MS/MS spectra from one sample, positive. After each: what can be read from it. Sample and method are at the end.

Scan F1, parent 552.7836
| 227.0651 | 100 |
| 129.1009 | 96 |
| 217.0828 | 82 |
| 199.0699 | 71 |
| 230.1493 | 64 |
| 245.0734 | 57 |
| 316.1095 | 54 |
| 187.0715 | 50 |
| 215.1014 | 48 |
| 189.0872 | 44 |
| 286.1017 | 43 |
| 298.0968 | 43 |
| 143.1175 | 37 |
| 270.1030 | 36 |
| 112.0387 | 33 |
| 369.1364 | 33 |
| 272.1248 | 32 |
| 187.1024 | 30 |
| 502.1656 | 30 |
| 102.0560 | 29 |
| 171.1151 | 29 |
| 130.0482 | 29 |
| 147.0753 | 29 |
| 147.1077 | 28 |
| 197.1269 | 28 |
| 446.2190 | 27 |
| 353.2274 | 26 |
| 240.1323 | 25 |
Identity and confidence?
By mass alone: 147.0753 C5H11N2O3+, 102.0560 C4H8NO2+. Retention 3.4 min.

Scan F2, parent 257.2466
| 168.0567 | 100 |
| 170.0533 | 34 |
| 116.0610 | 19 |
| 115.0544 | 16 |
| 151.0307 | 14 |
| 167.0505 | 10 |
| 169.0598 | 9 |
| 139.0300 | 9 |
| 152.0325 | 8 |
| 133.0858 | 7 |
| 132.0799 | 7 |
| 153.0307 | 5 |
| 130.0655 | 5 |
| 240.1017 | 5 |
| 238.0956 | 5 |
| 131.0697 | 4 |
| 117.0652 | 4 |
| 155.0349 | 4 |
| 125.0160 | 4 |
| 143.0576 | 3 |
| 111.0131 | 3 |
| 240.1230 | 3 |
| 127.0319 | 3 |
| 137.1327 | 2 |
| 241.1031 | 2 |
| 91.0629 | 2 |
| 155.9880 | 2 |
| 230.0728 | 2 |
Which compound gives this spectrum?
Tentative composition C16H33O2+. Much of the strong signal is not assigned to this ion. Retention 3.8 min.

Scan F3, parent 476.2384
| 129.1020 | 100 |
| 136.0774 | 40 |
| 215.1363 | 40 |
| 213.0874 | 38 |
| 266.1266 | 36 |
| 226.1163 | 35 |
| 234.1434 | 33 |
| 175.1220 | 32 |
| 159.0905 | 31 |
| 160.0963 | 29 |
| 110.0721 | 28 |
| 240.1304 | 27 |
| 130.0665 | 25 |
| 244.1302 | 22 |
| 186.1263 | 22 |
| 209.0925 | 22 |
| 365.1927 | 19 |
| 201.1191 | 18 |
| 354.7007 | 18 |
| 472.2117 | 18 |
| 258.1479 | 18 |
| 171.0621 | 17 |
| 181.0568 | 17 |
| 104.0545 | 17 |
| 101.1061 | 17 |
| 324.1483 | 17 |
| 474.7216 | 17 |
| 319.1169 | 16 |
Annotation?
By mass alone: 130.0665 C9H8N+, 101.1061 C5H13N2+. Retention 3.8 min.

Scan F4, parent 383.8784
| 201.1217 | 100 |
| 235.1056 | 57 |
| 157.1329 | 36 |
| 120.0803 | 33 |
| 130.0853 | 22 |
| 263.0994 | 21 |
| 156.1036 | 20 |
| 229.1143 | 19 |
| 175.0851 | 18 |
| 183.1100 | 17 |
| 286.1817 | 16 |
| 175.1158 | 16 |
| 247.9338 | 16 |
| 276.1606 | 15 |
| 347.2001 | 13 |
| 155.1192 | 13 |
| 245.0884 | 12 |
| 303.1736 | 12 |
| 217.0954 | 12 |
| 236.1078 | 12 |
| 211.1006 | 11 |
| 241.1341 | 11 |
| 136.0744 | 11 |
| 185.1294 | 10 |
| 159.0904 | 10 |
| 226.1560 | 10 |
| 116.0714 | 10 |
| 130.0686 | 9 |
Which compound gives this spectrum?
By mass alone: 155.1192 C8H15N2O+, 116.0714 C5H10NO2+. Retention 3.9 min.

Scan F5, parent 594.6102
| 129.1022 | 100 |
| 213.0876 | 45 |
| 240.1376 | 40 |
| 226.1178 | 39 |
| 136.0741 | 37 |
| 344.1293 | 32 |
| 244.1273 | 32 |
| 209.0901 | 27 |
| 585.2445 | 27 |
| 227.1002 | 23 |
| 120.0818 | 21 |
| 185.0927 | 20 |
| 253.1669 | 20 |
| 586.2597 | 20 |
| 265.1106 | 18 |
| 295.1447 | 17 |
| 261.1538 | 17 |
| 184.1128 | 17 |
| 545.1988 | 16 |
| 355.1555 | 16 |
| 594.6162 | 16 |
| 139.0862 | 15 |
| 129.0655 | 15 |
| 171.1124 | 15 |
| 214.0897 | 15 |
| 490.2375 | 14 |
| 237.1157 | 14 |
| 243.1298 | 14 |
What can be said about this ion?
By mass alone: 120.0818 C8H10N+. Retention 3.9 min.

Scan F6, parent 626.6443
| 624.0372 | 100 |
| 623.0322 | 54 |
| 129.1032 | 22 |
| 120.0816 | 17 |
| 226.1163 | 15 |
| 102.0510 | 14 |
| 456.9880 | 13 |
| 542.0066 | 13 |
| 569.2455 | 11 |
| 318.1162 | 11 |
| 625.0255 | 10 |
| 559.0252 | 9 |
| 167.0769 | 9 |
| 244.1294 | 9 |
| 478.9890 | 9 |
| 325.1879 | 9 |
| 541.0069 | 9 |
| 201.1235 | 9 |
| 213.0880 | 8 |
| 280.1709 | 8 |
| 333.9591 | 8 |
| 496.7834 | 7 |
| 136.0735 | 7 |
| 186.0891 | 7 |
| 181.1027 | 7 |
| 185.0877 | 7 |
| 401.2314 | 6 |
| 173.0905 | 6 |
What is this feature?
By mass alone: 129.1032 C6H13N2O+, 120.0816 C8H10N+. Retention 4.4 min.

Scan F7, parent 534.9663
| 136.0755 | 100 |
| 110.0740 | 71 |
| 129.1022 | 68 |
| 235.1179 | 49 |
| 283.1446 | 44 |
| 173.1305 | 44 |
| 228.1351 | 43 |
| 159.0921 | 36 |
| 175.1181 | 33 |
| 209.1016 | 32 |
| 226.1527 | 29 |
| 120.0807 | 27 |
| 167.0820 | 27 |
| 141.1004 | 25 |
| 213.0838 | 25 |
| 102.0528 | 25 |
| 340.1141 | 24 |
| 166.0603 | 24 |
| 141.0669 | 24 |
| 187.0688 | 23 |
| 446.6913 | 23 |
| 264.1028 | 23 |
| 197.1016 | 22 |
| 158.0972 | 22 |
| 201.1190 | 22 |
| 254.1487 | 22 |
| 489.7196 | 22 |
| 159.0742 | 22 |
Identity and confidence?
By mass alone: 158.0972 C11H12N+, 120.0807 C8H10N+. Retention 4.5 min.

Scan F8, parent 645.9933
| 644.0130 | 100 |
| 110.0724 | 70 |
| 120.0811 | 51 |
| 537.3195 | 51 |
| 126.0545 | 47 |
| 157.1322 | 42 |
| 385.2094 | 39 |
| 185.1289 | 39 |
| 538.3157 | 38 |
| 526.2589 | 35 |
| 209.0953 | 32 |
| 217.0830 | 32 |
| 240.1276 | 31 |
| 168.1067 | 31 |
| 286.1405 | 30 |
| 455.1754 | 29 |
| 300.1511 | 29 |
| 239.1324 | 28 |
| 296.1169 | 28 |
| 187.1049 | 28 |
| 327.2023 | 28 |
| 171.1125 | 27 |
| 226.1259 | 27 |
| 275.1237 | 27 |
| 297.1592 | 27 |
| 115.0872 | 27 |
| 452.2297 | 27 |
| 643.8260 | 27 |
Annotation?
By mass alone: 120.0811 C8H10N+, 115.0872 C5H11N2O+. Retention 4.9 min.

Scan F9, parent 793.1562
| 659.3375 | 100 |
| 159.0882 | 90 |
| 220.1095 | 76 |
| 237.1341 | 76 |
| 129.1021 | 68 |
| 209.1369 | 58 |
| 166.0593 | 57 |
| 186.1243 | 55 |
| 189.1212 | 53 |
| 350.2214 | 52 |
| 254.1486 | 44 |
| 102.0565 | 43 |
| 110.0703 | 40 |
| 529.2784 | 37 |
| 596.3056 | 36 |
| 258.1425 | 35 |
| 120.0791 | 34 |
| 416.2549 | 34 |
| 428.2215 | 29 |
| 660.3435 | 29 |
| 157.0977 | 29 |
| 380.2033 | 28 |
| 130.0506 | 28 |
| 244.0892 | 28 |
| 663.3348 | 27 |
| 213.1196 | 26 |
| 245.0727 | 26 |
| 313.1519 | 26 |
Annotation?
By mass alone: 130.0506 C5H8NO3+, 102.0565 C4H8NO2+. Retention 5.1 min.

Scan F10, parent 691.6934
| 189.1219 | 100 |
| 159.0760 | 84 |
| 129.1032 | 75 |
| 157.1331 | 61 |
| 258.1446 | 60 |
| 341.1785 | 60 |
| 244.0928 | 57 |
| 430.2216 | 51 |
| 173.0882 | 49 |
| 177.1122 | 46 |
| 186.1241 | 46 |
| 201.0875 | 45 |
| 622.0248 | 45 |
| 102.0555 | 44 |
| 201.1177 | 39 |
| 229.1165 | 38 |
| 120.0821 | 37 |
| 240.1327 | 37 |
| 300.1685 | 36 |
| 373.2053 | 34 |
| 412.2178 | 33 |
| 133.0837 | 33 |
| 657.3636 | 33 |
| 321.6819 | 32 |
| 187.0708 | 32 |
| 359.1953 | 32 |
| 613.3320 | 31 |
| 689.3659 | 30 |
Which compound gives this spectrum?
By mass alone: 129.1032 C6H13N2O+, 120.0821 C8H10N+, 102.0555 C4H8NO2+. Retention 5.2 min.

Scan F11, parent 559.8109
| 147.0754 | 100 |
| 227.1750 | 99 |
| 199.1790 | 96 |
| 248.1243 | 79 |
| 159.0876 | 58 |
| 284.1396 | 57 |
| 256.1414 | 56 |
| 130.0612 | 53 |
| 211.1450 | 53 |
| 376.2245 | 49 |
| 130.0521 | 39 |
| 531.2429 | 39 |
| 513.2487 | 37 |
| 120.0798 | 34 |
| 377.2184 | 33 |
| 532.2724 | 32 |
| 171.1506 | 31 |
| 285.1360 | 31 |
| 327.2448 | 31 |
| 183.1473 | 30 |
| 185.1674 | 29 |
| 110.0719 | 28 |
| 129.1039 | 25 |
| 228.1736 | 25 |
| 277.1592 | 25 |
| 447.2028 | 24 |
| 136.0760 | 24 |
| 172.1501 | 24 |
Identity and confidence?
By mass alone: 171.1506 C9H19N2O+, 147.0754 C5H11N2O3+. Retention 5.3 min.

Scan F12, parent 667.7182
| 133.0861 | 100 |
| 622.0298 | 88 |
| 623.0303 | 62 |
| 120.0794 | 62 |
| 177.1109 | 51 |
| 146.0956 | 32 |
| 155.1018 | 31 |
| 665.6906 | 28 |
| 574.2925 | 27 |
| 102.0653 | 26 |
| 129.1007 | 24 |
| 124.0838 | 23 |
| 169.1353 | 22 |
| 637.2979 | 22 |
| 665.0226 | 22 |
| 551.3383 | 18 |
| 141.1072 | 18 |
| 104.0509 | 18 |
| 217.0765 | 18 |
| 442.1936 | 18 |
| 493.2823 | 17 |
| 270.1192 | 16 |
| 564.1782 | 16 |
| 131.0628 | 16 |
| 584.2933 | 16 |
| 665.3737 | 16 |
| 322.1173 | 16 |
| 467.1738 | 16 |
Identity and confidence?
By mass alone: 104.0509 C7H6N+, 102.0653 C3H8N3O+. Retention 5.7 min.

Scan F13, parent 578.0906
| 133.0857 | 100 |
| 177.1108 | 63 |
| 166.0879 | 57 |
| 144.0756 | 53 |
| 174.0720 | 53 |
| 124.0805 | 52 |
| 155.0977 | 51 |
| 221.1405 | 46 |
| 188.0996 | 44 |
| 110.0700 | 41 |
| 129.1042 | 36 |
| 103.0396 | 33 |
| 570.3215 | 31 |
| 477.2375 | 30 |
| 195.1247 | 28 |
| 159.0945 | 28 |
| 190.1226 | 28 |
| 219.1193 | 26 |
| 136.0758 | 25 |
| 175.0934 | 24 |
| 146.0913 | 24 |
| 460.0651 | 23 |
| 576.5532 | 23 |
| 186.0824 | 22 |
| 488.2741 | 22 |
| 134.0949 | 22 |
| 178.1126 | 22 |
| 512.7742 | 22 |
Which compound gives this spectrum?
By mass alone: 146.0913 C5H12N3O2+, 103.0396 C4H7O3+. Retention 5.9 min.

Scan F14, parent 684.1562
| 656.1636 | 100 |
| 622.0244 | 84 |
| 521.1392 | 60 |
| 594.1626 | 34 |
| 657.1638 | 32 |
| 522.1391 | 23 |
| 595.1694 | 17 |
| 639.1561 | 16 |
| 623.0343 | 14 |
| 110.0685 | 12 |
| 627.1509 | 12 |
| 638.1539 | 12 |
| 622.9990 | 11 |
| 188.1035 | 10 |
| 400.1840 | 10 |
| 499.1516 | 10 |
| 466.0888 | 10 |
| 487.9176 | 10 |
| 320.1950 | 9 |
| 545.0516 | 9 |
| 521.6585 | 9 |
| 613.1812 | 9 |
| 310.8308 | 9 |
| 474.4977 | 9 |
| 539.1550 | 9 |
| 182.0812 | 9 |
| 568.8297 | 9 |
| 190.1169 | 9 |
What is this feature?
Precursor loses CO to 656.1636, CH2O2 to 638.1539. Retention 7.2 min.

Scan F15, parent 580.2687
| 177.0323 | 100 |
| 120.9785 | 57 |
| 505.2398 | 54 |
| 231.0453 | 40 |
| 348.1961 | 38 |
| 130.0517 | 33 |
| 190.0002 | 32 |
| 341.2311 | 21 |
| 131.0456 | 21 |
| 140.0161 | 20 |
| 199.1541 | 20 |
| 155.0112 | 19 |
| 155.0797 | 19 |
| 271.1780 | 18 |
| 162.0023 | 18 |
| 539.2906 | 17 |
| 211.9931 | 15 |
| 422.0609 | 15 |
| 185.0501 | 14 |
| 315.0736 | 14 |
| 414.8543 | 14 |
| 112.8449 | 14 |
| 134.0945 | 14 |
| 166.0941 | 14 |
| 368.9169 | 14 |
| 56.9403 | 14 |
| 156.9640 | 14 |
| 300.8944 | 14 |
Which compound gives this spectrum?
Precursor loses C2H5NO2 to 505.2398. Retention 8.3 min.

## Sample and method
Organism: Homo sapiens
Acquired on: maXis
Method: aqueous extract, maXis
Material: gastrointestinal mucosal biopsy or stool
Study: Human dataset
Accession: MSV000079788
